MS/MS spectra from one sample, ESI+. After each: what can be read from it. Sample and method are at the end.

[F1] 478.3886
88.076 | 4
88.113 | 100 C5H14N+
226.214 | 7
253.265 | 15
478.388 | 95 precursor
Assignment: Ion formula probably C29H52NO4+. RT 200 s.

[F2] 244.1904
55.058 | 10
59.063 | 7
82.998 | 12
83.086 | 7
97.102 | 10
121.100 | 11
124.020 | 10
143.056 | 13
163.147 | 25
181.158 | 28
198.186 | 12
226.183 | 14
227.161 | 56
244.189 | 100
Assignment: Ion formula probably C13H26NO3+. A better scan would help confirm this. RT 202 s.

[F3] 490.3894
83.086 | 4 C6H11+
100.113 | 43 C6H14N+
163.110 | 2
267.165 | 2
313.268 | 7
327.283 | 5
391.279 | 9
428.046 | 2
429.266 | 3
447.292 | 4
455.334 | 7
455.377 | 4 C30H49NO2+•
473.378 | 7
490.388 | 100 precursor
Assignment: Ion formula probably C30H52NO4+. A better scan would help confirm this. RT 203 s.
Possible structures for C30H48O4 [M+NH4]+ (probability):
- Hederagenin, CC1(C)CCC2(C(=O)O)CCC3(C)C(=CCC4C5(C)CCC(O)C(C)(CO)C5CCC43C)C2C1, p=0.14
- something else, p=0.86

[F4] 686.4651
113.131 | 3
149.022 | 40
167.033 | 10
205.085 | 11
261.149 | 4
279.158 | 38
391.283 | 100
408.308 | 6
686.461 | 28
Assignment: Candidate ion formulas, none certain: C40H64NO8+ (86% of fragment height). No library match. RT 205 s.

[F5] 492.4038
86.097 | 3
101.110 | 3
102.128 | 100
149.022 | 3
163.014 | 4
269.150 | 2
325.208 | 3
325.224 | 4
363.175 | 4
391.283 | 5 C24H39O4+
419.249 | 3
433.271 | 10
475.305 | 8
492.403 | 60 precursor
Assignment: Ion formula probably C30H54NO4+. A better scan would help confirm this. RT 208 s.

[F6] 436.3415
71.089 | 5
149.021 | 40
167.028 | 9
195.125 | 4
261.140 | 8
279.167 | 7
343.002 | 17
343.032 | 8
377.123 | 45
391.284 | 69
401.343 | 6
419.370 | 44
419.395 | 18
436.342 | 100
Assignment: Composition C26H46NO4+; not identified further. A better scan would help confirm this. RT 212 s.

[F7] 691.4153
301.140 | 34 C16H22NaO4+
413.266 | 100
691.417 | 33 precursor
Assignment: Ion formula probably C40H60NaO8+. A better scan would help confirm this. RT 213 s.

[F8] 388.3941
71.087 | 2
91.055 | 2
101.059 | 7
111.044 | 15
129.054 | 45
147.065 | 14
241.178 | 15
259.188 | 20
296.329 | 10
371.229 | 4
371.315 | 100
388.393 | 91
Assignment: Composition C27H50N+; not identified further. Some main peaks are unassigned, so the spectrum may be mixed. RT 215 s.

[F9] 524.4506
88.112 | 3
89.061 | 5
133.088 | 4
184.072 | 5
198.085 | 3
313.309 | 7
339.295 | 2
419.358 | 3
464.311 | 3
489.368 | 3
506.368 | 4
507.376 | 2
507.426 | 56 C28H59O7+ loss of NH3
524.452 | 100 precursor
Assignment: Likely formula C28H58O7 ([M+NH4]+, ion C28H62NO7+). A better scan would help confirm this. RT 215 s.
Possible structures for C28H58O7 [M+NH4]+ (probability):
- CCCCCCCCCCCCCCCCOCCOCCOCCOCCOCCOCCO, p=0.44
- something else, p=0.56

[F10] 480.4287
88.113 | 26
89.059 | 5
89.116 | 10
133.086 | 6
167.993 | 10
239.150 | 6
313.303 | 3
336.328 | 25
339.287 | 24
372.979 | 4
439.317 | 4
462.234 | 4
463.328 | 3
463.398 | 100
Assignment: Small ions: 89.059 C4H9O2+, 88.113 C5H14N+. No formula scored well. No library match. RT 217 s.

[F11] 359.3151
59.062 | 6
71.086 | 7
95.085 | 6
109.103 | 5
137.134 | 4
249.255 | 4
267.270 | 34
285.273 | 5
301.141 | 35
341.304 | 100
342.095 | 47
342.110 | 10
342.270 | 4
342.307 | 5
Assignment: Composition C21H43O4+; not identified further. A better scan would help confirm this. RT 222 s.

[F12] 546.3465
119.046 | 3
133.088 | 4
137.059 | 42 C8H9O2+
217.016 | 16 C8H9O5S+
295.294 | 4
403.222 | 5
409.331 | 5 C25H45O4+
469.362 | 5
486.279 | 6
511.433 | 7
529.318 | 12 C28H49O7S+ loss of NH3
529.344 | 5 C28H51NO6S+•
529.365 | 14
546.349 | 100 precursor
Assignment: Ion formula probably C28H52NO7S+. RT 223 s.

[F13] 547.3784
121.064 | 16 C8H9O+
201.020 | 11 C8H9O4S+
513.327 | 8
530.349 | 100 C28H52NO6S+ loss of NH3
547.383 | 17 precursor
Assignment: Ion formula probably C28H55N2O6S+. Another ion of the same compound would help confirm this. RT 223 s.

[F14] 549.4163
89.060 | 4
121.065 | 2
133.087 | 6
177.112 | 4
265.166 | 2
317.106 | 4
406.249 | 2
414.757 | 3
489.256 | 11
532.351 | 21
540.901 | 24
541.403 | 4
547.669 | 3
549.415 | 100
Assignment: Small ions: 133.087 C6H13O3+, 121.065 C8H9O+, 89.060 C4H9O2+. Commonly read as 133.087 (polyethylene glycol unit), 89.060 (polyethylene glycol unit), though other structures fit. No formula scored well. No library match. RT 223 s.

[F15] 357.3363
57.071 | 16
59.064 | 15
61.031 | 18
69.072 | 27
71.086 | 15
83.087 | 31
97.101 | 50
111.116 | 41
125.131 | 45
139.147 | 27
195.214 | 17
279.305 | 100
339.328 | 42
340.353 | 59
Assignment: Small ions: 139.147 C10H19+, 125.131 C9H17+, 111.116 C8H15+, 97.101 C7H13+, 71.086 C5H11+. No formula scored well. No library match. RT 224 s.

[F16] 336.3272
69.070 | 3 C5H9+
81.072 | 3
88.114 | 2
95.086 | 4 C7H11+
97.101 | 3 C7H13+
109.101 | 2 C8H13+
121.099 | 3
151.095 | 3
249.215 | 2
301.172 | 3
301.289 | 11 C22H37+ loss of H2O + NH3
319.261 | 5
319.297 | 37 C22H39O+ loss of NH3
336.326 | 100 precursor
Assignment: Ion formula probably C22H42NO+. RT 235 s.

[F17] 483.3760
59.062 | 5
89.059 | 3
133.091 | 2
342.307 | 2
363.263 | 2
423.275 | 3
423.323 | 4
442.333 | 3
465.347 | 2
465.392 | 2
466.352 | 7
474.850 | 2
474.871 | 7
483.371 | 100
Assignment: Small ions: 89.059 C4H9O2+. Commonly read as 89.059 (polyethylene glycol unit), though other structures fit. No formula scored well. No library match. RT 236 s.

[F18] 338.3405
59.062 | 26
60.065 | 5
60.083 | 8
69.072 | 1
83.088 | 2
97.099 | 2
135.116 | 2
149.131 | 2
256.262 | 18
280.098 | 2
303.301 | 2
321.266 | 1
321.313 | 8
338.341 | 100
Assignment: Composition C22H44NO+; not identified further. RT 237 s.

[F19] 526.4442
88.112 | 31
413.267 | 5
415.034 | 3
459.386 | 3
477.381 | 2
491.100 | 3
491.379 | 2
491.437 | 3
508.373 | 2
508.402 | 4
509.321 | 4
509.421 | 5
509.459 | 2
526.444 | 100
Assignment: Small ions: 88.112 C5H14N+. Candidate ion formulas, none certain: C31H60NO5+ (30% of fragment height). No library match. RT 243 s.

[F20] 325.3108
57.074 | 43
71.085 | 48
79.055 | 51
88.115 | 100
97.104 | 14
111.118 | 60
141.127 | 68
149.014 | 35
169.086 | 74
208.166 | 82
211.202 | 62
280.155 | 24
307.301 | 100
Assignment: Ion formula probably C21H41O2+. A better scan would help confirm this. RT 244 s.

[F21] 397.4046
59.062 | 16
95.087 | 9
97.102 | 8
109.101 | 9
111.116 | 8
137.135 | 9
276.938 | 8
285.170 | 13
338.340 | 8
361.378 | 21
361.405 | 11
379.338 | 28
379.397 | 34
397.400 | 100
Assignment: Small ions: 111.116 C8H15+, 109.101 C8H13+. No formula scored well. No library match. RT 245 s.

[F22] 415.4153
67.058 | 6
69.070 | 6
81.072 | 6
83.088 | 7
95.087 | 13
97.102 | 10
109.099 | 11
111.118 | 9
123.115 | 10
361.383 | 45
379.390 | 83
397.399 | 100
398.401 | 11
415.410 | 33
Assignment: Ion formula probably C26H55O3+. Another ion of the same compound would help confirm this. RT 245 s.

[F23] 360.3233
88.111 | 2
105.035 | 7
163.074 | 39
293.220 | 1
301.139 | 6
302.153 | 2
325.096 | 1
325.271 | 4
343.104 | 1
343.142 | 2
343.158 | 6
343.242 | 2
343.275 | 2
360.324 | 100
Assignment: Ion formula probably C22H43NNaO+. Another ion of the same compound would help confirm this. RT 247 s.

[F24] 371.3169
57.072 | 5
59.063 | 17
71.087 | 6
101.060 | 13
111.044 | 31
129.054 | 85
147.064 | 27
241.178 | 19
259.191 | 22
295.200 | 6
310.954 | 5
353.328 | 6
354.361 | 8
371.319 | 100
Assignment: Candidate ion formulas, none certain: C22H43O4+ (48% of fragment height). The first would be C22H42O4 as [M+H]+. Assuming C22H43O4+: fragments: 259.191 C14H27O4+, 147.064 C6H11O4+, 129.054 C6H9O3+, 111.044 C6H7O2+, 101.060 C5H9O2+. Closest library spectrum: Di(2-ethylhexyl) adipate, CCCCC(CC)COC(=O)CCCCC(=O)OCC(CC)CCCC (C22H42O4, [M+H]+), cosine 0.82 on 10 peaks; too weak to name it. RT 247 s.

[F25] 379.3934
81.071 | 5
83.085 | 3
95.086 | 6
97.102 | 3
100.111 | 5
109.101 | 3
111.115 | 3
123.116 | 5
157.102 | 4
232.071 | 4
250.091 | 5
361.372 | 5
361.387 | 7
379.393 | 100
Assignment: Ion formula probably C26H51O+. Another ion of the same compound would help confirm this. RT 247 s.

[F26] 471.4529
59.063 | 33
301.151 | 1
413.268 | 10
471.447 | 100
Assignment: Composition C28H59N2O3+; not identified further. Another ion of the same compound would help confirm this. RT 248 s.

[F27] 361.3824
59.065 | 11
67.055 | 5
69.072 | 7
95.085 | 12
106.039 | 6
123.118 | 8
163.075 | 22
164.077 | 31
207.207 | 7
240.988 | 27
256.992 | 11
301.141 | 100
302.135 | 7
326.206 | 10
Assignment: Small ions: 106.039 C5H4N3+, 95.085 C7H11+. No formula scored well. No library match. RT 249 s.

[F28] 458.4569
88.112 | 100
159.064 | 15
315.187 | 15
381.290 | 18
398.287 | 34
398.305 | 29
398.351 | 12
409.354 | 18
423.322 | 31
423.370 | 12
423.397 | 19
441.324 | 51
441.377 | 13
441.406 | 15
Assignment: Ion formula probably C28H60NO3+. RT 250 s.

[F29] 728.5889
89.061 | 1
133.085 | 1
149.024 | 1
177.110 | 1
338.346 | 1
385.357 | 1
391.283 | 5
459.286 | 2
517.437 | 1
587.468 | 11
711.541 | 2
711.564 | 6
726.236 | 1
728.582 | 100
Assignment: Precursor loses NH3 to 711.564. Candidate ion formulas, none certain: C44H78N3O5+ (78% of fragment height). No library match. RT 251 s.

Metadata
Sample origin: Aedes albopictus
Study design: Aedes albopictus were reared under short-day (diapause-inducing) or long-day (diapause-averting) photoperiod. Eggs were snap-frozen 11 days after oviposition. The study compares metabolomic and lipidomic profiles of diapausing and non-diapausing eggs.
Sample: treatment: short day photoperiod (8h light:16h dark), diapause; material: eggs; method: QTOF positive mode; time: 11 days post-oviposition
Project: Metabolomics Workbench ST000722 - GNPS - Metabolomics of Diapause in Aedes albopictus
